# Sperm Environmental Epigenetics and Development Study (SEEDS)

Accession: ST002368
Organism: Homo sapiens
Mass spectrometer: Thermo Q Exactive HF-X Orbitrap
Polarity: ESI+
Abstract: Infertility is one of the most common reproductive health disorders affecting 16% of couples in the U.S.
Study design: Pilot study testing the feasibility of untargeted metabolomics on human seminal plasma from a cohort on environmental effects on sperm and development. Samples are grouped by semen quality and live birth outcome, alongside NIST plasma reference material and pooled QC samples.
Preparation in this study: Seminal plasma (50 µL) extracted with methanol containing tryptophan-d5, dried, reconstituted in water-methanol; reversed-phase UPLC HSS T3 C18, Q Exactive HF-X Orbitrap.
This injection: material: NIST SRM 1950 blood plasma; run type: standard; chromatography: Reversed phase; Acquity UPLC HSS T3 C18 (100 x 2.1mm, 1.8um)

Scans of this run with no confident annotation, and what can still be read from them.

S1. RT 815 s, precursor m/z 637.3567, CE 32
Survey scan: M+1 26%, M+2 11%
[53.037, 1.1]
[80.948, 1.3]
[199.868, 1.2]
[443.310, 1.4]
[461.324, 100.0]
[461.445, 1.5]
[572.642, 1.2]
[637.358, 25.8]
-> Precursor loses C6H8O6 to 461.324. Tentative formulas, best first: C36H47F2N4O4+ 0.44; C32H54NaO11+ 0.09.

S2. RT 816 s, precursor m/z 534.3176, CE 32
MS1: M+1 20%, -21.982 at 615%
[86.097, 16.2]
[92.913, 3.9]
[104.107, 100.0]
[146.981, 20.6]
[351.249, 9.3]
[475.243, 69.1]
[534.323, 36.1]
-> Precursor loses C3H9N to 475.243. Fragments: 475.243 C21H41NaO8P+, 146.981 C2H5NaO4P+, 104.107 C5H14NO+, 86.097 C5H12N+. A weak lead: LPC 16:0;O, C24H50NO8P, [M+Na]+.

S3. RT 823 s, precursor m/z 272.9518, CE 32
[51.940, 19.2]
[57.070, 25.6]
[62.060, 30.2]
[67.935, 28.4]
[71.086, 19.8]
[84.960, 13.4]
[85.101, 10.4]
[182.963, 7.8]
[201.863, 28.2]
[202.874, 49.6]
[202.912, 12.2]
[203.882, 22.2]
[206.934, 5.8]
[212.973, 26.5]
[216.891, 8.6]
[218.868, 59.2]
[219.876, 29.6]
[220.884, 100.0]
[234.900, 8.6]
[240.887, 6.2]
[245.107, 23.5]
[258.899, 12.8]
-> Reads as inorganic or metal-containing ion. The spectrum may be mixed.

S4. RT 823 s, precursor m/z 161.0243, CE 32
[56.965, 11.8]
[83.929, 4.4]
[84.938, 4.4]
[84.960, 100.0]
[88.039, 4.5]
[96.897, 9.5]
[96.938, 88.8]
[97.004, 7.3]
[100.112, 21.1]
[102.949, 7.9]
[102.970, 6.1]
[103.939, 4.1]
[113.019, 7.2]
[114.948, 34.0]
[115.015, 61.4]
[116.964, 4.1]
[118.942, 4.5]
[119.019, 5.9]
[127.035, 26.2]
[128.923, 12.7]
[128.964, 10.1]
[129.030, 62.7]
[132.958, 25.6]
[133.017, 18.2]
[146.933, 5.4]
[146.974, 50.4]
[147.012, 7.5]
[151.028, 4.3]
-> Reads as inorganic or metal-containing ion. The spectrum may be mixed.

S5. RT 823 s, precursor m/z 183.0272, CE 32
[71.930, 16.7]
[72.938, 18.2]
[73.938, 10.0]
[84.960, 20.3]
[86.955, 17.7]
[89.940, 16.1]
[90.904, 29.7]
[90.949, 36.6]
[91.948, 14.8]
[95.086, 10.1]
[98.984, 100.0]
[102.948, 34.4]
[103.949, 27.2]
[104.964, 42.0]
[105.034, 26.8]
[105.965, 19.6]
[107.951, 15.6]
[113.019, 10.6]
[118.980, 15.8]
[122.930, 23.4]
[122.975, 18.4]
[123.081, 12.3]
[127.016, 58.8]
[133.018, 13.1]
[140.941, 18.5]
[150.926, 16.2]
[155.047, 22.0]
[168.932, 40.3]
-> Reads as inorganic or metal-containing ion. The spectrum may be mixed.

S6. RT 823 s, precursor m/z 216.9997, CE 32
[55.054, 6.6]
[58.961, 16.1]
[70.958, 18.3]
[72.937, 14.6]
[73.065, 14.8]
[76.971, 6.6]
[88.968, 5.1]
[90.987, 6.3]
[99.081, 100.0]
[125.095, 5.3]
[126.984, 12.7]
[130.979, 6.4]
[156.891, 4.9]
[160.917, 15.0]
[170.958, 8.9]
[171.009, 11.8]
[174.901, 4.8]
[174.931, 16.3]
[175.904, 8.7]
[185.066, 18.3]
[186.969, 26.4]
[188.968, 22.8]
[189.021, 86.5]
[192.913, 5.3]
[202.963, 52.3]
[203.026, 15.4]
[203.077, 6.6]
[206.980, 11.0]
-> Reads as inorganic or metal-containing ion. The spectrum may be mixed.

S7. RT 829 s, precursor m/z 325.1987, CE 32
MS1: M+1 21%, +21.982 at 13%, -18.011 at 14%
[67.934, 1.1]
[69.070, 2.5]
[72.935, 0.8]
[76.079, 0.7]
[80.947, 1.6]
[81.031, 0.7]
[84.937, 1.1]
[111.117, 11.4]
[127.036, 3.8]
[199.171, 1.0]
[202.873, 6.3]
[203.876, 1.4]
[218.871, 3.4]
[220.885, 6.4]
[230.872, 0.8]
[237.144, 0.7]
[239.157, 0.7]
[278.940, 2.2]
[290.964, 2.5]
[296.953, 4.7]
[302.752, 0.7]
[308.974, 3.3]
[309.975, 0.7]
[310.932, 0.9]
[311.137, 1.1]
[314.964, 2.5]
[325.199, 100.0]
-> C16H30NaO5+; most likely C16H30O5 as [M+Na]+. No structure assigned.

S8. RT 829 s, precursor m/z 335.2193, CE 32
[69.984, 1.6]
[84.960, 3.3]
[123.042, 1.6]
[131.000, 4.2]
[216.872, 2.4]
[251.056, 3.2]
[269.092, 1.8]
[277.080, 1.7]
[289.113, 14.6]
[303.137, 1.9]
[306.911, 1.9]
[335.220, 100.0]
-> Tentative composition C18H32NaO4+. A better scan would help confirm this. The spectrum may be mixed.

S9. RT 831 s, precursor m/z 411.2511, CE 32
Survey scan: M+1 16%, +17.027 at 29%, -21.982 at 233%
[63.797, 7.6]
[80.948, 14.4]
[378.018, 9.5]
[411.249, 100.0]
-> The ion is C24H36NaO4+. This ion alone may not settle the call.

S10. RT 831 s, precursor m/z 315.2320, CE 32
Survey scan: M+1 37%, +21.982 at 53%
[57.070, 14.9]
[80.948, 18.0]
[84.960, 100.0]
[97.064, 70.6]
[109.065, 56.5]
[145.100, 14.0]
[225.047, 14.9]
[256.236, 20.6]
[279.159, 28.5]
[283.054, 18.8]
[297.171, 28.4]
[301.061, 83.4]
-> C21H31O2+; most likely C21H30O2 as [M+H]+. No structure assigned. Much of the strong signal is not assigned to this ion.

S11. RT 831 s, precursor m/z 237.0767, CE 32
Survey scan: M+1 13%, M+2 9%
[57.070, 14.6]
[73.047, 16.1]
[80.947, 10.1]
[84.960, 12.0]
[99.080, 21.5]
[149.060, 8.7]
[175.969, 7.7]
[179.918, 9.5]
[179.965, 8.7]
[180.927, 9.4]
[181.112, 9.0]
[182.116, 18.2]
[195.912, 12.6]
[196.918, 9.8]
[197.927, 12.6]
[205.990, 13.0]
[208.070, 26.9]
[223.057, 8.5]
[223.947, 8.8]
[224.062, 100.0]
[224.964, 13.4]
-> Low-mass fragments fit 99.080 C6H11O+, 57.070 C4H9+.

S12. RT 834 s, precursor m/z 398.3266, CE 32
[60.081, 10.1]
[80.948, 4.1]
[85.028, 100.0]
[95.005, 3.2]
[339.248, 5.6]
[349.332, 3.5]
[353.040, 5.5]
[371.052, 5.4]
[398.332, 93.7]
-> Low-mass fragments fit 85.028 C4H5O2+, 60.081 C3H10N+. Often a marker: 85.028 (the acylcarnitine marker); isomers are possible. Tentative formulas, best first: C23H44NO4+ 0.76. The first would be C23H43NO4 as [M+H]+.

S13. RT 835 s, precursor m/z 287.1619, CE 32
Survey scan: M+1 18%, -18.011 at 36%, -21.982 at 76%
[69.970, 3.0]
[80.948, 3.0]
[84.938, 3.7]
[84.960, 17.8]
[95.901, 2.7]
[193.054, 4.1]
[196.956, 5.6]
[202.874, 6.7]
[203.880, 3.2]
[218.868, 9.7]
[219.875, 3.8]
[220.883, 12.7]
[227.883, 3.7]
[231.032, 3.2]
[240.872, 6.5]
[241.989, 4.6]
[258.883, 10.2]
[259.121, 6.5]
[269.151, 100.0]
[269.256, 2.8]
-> Precursor loses H2O to 269.151.

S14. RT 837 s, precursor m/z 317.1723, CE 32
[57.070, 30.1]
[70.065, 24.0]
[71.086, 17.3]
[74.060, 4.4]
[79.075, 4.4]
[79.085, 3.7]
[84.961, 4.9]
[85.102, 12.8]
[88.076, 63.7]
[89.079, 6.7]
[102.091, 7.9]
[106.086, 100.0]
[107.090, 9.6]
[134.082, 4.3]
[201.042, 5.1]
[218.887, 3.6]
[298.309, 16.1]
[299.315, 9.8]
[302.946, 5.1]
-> Low-mass fragments fit 106.086 C4H12NO2+, 88.076 C4H10NO+, 57.070 C4H9+. The spectrum may be mixed.

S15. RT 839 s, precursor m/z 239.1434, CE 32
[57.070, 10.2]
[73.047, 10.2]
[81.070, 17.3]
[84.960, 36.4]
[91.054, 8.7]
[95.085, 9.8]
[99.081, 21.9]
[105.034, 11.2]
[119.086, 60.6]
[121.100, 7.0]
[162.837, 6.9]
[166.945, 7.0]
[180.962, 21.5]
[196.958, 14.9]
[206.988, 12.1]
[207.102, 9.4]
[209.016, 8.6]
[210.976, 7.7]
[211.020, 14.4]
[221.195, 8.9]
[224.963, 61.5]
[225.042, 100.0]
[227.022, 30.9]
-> Low-mass fragments fit 119.086 C9H11+, 81.070 C6H9+, 57.070 C4H9+. The spectrum may be mixed.

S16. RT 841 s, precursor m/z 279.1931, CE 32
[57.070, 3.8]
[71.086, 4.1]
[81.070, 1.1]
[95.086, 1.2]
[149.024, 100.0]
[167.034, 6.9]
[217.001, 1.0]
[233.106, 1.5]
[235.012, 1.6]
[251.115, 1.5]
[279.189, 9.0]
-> Tentative formulas, best first: C15H28NaO3+ 0.35. The spectrum may be mixed.

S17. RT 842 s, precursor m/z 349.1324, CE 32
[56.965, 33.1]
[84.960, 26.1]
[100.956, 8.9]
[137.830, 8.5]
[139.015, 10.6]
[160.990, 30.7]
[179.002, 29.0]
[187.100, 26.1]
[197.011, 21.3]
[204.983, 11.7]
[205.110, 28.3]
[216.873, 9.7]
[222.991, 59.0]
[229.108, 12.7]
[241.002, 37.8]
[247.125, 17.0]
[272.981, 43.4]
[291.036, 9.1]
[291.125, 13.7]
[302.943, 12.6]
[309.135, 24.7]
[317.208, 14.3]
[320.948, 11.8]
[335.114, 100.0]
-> Probably not a sample metabolite as such: calcium adduct ion, CaC14H28NO4Cl+. The spectrum may be mixed.

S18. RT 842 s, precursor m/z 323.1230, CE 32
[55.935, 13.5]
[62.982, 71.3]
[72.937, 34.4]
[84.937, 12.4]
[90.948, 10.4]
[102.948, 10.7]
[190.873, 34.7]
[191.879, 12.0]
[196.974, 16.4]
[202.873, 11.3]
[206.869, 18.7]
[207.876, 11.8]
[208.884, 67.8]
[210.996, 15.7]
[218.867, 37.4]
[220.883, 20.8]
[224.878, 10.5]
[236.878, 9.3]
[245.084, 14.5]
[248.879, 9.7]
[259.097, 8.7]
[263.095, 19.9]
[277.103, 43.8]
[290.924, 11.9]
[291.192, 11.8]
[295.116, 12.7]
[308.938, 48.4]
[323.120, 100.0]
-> Unknown. The spectrum may be mixed.

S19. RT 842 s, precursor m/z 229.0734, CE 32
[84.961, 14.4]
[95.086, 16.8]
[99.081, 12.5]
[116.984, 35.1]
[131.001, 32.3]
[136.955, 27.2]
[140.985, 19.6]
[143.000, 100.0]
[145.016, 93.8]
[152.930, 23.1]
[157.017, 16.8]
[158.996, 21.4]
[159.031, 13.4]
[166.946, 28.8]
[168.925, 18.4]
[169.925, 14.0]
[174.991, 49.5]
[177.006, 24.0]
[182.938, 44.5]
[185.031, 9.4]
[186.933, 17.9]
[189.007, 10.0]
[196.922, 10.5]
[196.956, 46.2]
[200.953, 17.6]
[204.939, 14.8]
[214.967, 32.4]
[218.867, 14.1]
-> Low-mass fragments fit 99.081 C6H11O+, 95.086 C7H11+. The spectrum may be mixed.
